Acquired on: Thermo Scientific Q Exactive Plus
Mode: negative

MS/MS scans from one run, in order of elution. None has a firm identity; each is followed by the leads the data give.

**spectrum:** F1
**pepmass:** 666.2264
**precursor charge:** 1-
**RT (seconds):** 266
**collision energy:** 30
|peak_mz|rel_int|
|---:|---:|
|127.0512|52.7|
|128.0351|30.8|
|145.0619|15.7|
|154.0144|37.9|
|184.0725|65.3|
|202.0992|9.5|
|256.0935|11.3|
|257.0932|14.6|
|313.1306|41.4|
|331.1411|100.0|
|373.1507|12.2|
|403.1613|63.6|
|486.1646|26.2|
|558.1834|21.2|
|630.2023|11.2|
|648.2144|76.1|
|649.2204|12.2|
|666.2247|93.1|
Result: Best ion formula, uncertain: C28H36N5O14-. (p = 0.57).
Peak assignments: 127.0512: C5H7N2O2- | 128.0351: C5H6NO3- | 145.0619: C5H9N2O3- | 154.0144: C6H4NO4- | 184.0725: C7H10N3O3- | 202.0992: C11H12N3O- | 256.0935: C10H14N3O5- | 257.0932: C14H13N2O3- | 313.1306: C16H17N4O3- | 331.1411: C16H19N4O4- | 648.2144: C28H34N5O13- (loss of H2O) | 666.2247: C28H36N5O14- precursor

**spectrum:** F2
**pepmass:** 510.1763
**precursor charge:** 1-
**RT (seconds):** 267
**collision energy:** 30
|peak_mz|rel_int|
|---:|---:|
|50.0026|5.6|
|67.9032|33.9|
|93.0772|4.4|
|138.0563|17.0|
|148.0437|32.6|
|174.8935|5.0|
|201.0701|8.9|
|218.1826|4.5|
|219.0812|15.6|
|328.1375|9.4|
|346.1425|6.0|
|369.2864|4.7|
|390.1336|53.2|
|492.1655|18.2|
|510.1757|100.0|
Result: Neutral losses: H2O to 492.1655.

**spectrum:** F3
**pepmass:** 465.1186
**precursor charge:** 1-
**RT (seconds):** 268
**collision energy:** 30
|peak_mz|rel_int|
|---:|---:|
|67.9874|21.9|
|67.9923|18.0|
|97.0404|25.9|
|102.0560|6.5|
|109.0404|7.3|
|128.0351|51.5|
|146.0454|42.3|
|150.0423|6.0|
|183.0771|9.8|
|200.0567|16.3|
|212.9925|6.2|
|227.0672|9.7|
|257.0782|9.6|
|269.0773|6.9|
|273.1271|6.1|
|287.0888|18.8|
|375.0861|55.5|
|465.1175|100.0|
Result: Unassigned.

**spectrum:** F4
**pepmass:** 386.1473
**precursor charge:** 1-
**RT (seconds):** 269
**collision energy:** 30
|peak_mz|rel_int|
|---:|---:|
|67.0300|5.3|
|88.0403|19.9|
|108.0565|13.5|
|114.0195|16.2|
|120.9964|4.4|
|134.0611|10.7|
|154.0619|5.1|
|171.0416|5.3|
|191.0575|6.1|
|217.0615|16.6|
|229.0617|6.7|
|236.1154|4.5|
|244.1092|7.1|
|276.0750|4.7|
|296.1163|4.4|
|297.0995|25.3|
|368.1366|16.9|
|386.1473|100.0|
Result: Best ion formula, uncertain: C18H20N5O5-. (p = 0.78).
Peak assignments: 67.0300: C3H3N2- | 88.0403: C3H6NO2- | 108.0565: C5H6N3- | 114.0195: C4H4NO3- | 134.0611: C8H8NO- | 154.0619: C6H8N3O2- | 171.0416: C6H7N2O4- | 191.0575: C8H7N4O2- | 217.0615: C11H9N2O3- | 229.0617: C12H9N2O3- | 236.1154: C10H14N5O2- | 244.1092: C13H14N3O2- | 276.0750: C13H12N2O5-• | 296.1163: C17H16N2O3-• | 297.0995: C15H13N4O3- (loss of C3H7NO2) | 368.1366: C18H18N5O4- (loss of H2O) | 386.1473: C18H20N5O5- precursor

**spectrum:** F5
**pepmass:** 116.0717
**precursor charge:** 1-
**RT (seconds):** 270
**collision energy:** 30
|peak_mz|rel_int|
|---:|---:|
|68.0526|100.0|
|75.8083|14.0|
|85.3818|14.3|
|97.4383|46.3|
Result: Composition C5H10NO2-; not identified further. Possibly formed in the source. Much of the strong signal is not assigned to this ion.

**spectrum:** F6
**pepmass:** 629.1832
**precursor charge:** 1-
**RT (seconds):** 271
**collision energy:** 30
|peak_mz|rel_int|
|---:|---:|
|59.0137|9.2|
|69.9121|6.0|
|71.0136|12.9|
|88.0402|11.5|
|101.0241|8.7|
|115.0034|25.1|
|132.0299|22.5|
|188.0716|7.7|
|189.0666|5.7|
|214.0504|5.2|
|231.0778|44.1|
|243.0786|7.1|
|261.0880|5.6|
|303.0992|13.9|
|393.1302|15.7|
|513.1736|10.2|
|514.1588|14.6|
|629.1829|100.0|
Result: Tentative formulas, best first: C26H33N2O16-, score 0.26.

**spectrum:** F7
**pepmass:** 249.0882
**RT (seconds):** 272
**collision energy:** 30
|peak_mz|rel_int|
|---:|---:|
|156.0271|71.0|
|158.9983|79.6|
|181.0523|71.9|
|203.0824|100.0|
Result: Composition C12H13N2O4-; not identified further.

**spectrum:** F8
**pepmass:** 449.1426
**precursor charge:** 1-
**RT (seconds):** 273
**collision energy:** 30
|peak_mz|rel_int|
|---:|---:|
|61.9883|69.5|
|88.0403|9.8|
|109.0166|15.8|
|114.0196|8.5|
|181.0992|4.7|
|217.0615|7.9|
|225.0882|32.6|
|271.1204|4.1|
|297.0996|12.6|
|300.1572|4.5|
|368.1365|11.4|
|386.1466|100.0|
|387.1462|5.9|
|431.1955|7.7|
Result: No annotation.

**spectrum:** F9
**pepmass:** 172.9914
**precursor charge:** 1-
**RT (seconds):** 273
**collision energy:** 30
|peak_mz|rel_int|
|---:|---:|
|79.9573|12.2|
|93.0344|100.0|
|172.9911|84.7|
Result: Tentatively Phenylsulfate, O=S(=O)(O)Oc1ccccc1 or a related isomer (C6H6O4S, [M-H]-). (p = 0.52).
Peak assignments: 93.0344: C6H5O- (loss of SO3) | 172.9911: C6H5O4S- precursor
Ranked candidates for C6H6O4S [M-H]-: Phenylsulfate, O=S(=O)(O)Oc1ccccc1: 0.48 | O-phenolsulfonic acid, O=S(=O)(O)c1ccccc1O: 0.09 | Phenolsulfonic acid, O=S(=O)(O)c1ccc(O)cc1: 0.05 | something else: 0.38

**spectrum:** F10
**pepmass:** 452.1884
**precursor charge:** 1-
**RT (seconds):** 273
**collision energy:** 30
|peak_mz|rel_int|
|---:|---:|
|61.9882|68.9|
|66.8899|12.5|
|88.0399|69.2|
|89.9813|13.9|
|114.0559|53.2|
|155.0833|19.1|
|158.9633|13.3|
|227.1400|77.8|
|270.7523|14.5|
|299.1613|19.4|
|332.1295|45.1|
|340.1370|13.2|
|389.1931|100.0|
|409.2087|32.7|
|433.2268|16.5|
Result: No confident match or formula.

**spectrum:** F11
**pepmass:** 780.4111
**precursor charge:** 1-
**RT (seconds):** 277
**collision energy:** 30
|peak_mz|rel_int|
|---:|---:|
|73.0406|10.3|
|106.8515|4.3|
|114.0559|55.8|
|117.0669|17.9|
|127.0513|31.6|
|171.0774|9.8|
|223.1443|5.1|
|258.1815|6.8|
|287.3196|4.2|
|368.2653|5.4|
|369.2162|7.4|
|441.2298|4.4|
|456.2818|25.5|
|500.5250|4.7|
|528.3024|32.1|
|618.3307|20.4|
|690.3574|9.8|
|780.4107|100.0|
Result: No annotation.

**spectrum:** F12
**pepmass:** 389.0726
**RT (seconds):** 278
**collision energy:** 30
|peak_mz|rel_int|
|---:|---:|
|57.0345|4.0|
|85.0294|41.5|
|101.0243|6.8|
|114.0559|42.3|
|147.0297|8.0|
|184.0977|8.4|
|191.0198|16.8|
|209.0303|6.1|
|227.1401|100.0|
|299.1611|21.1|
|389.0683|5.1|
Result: Best ion formula, uncertain: C15H17O12-. Much of the strong signal is not assigned to this ion. The spectrum may be mixed.

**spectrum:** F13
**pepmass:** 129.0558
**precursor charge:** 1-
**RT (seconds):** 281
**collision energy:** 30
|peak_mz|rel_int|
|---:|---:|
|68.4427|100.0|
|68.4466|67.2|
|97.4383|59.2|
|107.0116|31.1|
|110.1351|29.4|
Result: Composition C6H9O3-; not identified further. This scan alone may not settle the call. Much of the strong signal is not assigned to this ion.

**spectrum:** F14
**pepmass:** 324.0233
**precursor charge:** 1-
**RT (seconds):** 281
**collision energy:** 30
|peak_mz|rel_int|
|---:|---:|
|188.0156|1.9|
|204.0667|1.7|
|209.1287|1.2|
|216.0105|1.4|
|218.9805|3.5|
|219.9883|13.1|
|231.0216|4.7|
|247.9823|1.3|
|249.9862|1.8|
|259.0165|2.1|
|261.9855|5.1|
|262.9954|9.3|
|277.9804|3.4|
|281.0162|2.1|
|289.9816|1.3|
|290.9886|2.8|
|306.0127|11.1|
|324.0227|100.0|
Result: Best ion formula, uncertain: C11H10N5O3S2-. (p = 0.80).
Peak assignments: 231.0216: C9H5N5OS-• | 281.0162: C10H9N4O2S2- (loss of HNCO) | 306.0127: C11H8N5O2S2- (loss of H2O) | 324.0227: C11H10N5O3S2- precursor

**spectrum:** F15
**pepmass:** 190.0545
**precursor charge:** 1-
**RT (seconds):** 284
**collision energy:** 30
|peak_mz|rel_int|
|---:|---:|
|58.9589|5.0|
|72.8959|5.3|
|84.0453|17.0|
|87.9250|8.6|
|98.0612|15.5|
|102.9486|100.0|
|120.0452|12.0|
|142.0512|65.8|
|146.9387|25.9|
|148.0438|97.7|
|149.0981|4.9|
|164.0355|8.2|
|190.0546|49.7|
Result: Composition C7H12NO3S-; not identified further. Class: Carboxylic acids and derivatives. (p = 1.00).
Peak assignments: 84.0453: C4H6NO- | 98.0612: C5H8NO- (loss of C2H4O2S) | 120.0452: C7H6NO- (loss of H6O2S) | 142.0512: C6H8NO3- (loss of CH4S) | 148.0438: C5H10NO2S- (loss of C2H2O) | 190.0546: C7H12NO3S- precursor
